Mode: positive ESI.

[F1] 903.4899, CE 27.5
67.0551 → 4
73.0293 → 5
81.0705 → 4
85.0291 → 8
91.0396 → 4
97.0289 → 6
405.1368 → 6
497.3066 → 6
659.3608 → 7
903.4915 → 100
Small ions: 97.0289 C5H5O2+, 91.0396 C3H7O3+, 85.0291 C4H5O2+, 81.0705 C6H9+.

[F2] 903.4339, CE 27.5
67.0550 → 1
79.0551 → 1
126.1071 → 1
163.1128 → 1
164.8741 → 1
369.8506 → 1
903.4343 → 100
Ion formula probably C45H68NaO17+. Confidence 0.63.
Peaks: 903.4343: C45H68NaO17+ (precursor); 163.1128: C11H15O+; 79.0551: C6H7+; 67.0550: C5H7+
Candidates for C45H68O17 [M+Na]+, with the chance of each: Bryostatin 8, CCCC(=O)OC1CC2CC(O)CC(=O)OC(C(C)O)CC3CC(=CC(=O)OC)C(OC(=O)CCC)C(O)(O3)C(C)(C)C=CC3CC(=CC(=O)OC)CC(CC(O)(O2)C1(C)C)O3: 42%; CCCC(=O)OC1C(=CC(=O)OC)CC2CC(C(C)O)OC(=O)CC(O)CC3CC(OC(=O)C(C)(C)C)C(C)(C)C(O)(CC4CC(=CC(=O)OC)CC(C=CC(C)C1(O)O2)O4)O3: 6%; none of these: 52%

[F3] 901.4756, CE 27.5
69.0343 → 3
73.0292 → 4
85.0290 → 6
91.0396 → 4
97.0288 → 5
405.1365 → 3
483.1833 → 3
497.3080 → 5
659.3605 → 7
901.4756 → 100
Small ions: 97.0288 C5H5O2+, 91.0396 C3H7O3+, 85.0290 C4H5O2+, 73.0292 C3H5O2+.

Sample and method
Source given for the study: Lygodium japonicum
Instrument: Q Exactive
Title: Reference metabolome of Lygodium japonicum, several tissues, redundant spectra removed
